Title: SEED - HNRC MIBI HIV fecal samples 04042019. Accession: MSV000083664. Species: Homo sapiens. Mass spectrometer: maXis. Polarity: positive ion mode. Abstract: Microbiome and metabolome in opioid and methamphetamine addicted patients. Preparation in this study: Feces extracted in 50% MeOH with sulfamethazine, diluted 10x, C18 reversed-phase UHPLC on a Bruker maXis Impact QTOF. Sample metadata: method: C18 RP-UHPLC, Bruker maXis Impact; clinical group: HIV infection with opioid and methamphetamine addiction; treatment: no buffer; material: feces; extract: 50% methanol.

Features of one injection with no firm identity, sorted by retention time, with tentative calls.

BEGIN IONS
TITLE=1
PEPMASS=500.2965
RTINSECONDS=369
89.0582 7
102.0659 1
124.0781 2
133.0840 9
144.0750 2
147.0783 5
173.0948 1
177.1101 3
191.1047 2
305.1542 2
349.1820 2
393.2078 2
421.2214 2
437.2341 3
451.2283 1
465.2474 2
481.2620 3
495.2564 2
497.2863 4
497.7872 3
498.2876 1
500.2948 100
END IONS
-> Low-mass fragments fit 89.0582 C4H9O2+. Commonly read as 89.0582 (polyethylene glycol unit), though other structures fit.

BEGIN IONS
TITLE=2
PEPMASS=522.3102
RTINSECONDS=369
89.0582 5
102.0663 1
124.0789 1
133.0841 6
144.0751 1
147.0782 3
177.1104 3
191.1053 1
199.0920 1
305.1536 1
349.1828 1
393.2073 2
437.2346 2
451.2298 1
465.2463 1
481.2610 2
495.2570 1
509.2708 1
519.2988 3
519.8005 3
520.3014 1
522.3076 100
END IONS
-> Low-mass fragments fit 89.0582 C4H9O2+. Commonly read as 89.0582 (polyethylene glycol unit), though other structures fit.

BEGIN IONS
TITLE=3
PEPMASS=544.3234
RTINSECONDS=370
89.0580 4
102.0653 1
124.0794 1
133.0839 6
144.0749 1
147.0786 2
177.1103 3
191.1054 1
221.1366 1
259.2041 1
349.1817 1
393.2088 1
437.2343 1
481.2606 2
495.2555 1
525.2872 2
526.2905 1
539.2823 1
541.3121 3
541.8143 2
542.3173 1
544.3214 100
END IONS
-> Low-mass fragments fit 89.0580 C4H9O2+. Commonly read as 89.0580 (polyethylene glycol unit), though other structures fit.

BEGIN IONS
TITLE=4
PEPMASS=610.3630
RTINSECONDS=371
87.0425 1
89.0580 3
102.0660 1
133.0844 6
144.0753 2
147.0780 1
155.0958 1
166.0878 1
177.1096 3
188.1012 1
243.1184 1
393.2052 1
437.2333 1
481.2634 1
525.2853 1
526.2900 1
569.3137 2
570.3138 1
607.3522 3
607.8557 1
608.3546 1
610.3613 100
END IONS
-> Low-mass fragments fit 89.0580 C4H9O2+, 87.0425 C4H7O2+. Commonly read as 89.0580 (polyethylene glycol unit), though other structures fit.

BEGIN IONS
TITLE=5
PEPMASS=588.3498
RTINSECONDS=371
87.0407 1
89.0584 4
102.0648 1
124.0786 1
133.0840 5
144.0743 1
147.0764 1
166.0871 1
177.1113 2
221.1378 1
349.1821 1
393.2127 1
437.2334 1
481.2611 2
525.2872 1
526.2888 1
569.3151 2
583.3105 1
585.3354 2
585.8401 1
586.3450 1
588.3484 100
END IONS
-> Tentative composition C34H46N5O4+. This ion alone may not settle the call. Estimated probability 0.73.
Annotated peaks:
m/z 102.0648 C3H8N3O+
m/z 144.0743 C5H10N3O2+
m/z 147.0764 C5H11N2O3+
m/z 349.1821 C17H25N4O4+
m/z 393.2127 C24H29N2O3+

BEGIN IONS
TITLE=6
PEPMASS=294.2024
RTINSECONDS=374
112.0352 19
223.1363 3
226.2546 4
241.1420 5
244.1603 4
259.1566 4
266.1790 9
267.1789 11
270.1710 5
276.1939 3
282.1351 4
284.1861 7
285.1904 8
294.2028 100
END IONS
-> [M+Na]+ of C15H29NO3; probably N-Dodecanoyl-N-methylglycine, CCCCCCCCCCCC(=O)N(C)CC(=O)O or a near isomer.

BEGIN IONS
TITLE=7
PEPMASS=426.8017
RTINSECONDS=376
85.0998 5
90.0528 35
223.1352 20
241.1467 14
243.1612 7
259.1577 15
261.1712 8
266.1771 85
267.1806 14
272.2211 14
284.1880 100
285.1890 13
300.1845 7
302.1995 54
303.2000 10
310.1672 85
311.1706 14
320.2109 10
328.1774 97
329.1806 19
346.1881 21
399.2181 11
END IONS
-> Low-mass fragments fit 90.0528 C3H8NO2+, 85.0998 C6H13+.

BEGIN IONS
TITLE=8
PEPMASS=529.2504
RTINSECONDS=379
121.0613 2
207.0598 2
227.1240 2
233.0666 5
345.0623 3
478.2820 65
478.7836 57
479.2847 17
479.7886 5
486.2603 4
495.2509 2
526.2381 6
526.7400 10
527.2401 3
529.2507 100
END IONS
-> Tentative composition C24H43NaO9P+. This ion alone may not settle the call. Much of the strong signal is not assigned to this ion.

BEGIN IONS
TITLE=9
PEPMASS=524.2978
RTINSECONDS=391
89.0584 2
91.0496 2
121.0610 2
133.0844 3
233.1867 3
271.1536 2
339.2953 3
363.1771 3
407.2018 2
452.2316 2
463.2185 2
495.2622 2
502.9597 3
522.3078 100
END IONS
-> Composition C24H47NO9P+; not identified further. This scan alone may not settle the call. Much of the strong signal is not assigned to this ion.

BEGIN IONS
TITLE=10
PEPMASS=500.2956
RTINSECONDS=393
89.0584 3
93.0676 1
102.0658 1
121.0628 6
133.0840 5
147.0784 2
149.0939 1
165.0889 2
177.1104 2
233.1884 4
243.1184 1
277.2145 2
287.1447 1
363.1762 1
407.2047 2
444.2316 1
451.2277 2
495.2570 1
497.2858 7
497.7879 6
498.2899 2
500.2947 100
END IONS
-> Mass differences fit C4H8 to 444.2316. Low-mass fragments fit 89.0584 C4H9O2+. Commonly read as 89.0584 (polyethylene glycol unit), though other structures fit.

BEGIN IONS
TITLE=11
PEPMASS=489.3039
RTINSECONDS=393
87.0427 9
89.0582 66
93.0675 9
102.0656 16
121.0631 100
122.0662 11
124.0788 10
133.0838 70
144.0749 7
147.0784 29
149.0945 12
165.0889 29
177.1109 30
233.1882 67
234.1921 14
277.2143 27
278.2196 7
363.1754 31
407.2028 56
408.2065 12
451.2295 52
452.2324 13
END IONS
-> Low-mass fragments fit 89.0582 C4H9O2+, 87.0427 C4H7O2+. Commonly read as 89.0582 (polyethylene glycol unit), though other structures fit.

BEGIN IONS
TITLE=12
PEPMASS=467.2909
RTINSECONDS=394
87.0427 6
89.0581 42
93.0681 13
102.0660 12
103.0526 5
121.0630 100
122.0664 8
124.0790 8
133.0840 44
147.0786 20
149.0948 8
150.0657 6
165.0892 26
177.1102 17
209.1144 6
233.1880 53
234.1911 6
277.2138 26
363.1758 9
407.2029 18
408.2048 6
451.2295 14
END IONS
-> Low-mass fragments fit 89.0581 C4H9O2+, 87.0427 C4H7O2+. Commonly read as 89.0581 (polyethylene glycol unit), though other structures fit.

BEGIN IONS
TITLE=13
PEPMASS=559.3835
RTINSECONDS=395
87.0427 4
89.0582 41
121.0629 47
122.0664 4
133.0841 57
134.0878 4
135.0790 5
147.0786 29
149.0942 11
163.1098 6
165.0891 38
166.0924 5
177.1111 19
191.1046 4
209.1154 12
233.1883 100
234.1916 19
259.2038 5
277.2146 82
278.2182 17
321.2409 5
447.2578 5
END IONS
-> Tentative composition C30H55O9+. This ion alone may not settle the call. Estimated probability 0.56.
Annotated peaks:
m/z 89.0582 C4H9O2+
m/z 121.0629 C8H9O+
m/z 133.0841 C6H13O3+
m/z 135.0790 C9H11O+
m/z 147.0786 C10H11O+
m/z 149.0942 C10H13O+
m/z 163.1098 C11H15O+
m/z 165.0891 C10H13O2+
m/z 177.1111 C8H17O4+
m/z 209.1154 C12H17O3+
m/z 233.1883 C16H25O+
m/z 259.2038 C18H27O+
m/z 277.2146 C18H29O2+
m/z 321.2409 C20H33O3+
m/z 447.2578 C22H39O9+

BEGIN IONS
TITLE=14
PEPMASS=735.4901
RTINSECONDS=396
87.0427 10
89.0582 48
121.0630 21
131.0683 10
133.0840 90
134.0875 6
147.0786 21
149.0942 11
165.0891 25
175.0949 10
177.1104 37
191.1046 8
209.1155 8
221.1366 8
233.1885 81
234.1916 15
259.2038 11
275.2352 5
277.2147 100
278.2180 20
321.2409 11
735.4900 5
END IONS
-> Tentative composition C38H71O13+. This scan alone may not settle the call. Estimated probability 0.87.
Annotated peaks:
m/z 87.0427 C4H7O2+
m/z 89.0582 C4H9O2+
m/z 121.0630 C8H9O+
m/z 131.0683 C6H11O3+
m/z 133.0840 C6H13O3+
m/z 147.0786 C10H11O+
m/z 149.0942 C10H13O+
m/z 165.0891 C10H13O2+
m/z 175.0949 C8H15O4+
m/z 177.1104 C8H17O4+
m/z 191.1046 C12H15O2+
m/z 209.1155 C12H17O3+
m/z 221.1366 C10H21O5+
m/z 233.1885 C16H25O+
m/z 259.2038 C18H27O+
m/z 275.2352 C19H31O+
m/z 277.2147 C18H29O2+
m/z 321.2409 C20H33O3+
m/z 735.4900 C38H71O13+ (precursor)

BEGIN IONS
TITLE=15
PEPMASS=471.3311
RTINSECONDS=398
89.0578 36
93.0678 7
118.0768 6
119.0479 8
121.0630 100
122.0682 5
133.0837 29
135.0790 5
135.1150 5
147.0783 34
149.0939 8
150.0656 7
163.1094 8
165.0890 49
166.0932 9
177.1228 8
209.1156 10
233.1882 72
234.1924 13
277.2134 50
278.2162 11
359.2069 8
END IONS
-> [M+H]+ of C26H46O7; best candidate, uncertain: CC(C)(C)CC(C)(C)c1ccc(OCCOCCOCCOCCOCCOCCO)cc1. Class: Benzene and substituted derivatives. Estimated probability 0.63.
Annotated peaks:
m/z 93.0678 C7H9+
m/z 119.0479 C8H7O+
m/z 121.0630 C8H9O+
m/z 135.0790 C9H11O+
m/z 135.1150 C10H15+
m/z 147.0783 C10H11O+
m/z 149.0939 C10H13O+
m/z 163.1094 C11H15O+
m/z 165.0890 C10H13O2+
m/z 209.1156 C12H17O3+
m/z 233.1882 C16H25O+
m/z 277.2134 C18H29O2+
Candidates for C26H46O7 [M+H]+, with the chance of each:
CC(C)(C)CC(C)(C)c1ccc(OCCOCCOCCOCCOCCOCCO)cc1 (63%)
not listed (37%)

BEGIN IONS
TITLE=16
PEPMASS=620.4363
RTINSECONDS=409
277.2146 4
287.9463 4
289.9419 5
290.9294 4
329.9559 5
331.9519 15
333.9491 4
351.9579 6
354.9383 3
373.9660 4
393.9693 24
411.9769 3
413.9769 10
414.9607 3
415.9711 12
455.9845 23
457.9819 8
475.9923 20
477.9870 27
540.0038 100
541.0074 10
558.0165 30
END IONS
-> Tentative composition C32H62NO10+. This scan alone may not settle the call. Much of the strong signal is not assigned to this ion.

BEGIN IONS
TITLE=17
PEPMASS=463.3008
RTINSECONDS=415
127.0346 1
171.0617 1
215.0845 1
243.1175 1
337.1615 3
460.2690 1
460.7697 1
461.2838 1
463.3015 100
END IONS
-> Tentative composition C25H44NaO6+. This scan alone may not settle the call. Estimated probability 0.70.
Annotated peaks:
m/z 127.0346 C4H8NaO3+
m/z 171.0617 C6H12NaO4+
m/z 243.1175 C10H20NaO5+
m/z 337.1615 C16H26NaO6+
m/z 463.3015 C25H44NaO6+ (precursor)

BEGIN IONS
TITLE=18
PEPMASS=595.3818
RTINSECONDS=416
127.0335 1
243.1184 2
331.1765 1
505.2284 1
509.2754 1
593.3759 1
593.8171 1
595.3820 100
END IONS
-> Composition C31H56NaO9+; not identified further. This ion alone may not settle the call.

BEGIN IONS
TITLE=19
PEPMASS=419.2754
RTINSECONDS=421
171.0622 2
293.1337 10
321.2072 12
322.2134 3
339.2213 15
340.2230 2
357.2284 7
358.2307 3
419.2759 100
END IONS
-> Tentative composition C23H40NaO5+. This scan alone may not settle the call.

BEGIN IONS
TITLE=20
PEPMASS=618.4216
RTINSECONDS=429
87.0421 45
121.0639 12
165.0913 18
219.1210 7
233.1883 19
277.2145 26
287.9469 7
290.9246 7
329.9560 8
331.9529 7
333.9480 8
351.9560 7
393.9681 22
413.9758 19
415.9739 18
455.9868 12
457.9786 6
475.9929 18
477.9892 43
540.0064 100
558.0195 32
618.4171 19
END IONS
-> Composition C32H60NO10+; not identified further. Much of the strong signal is not assigned to this ion.

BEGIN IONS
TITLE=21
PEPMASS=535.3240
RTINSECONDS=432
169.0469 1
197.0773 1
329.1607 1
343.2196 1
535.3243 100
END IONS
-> Tentative composition C28H48NaO8+. This scan alone may not settle the call. Estimated probability 0.81.
Annotated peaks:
m/z 343.2196 C20H32NaO3+
m/z 535.3243 C28H48NaO8+ (precursor)

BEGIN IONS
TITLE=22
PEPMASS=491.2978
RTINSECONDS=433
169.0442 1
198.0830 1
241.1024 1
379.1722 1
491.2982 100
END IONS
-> Ion C26H44NaO7+, likely [M+Na]+ of C26H44O7; structure open. Estimated probability 0.83.
Annotated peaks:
m/z 169.0442 C6H10NaO4+
m/z 379.1722 C18H28NaO7+
m/z 491.2982 C26H44NaO7+ (precursor)
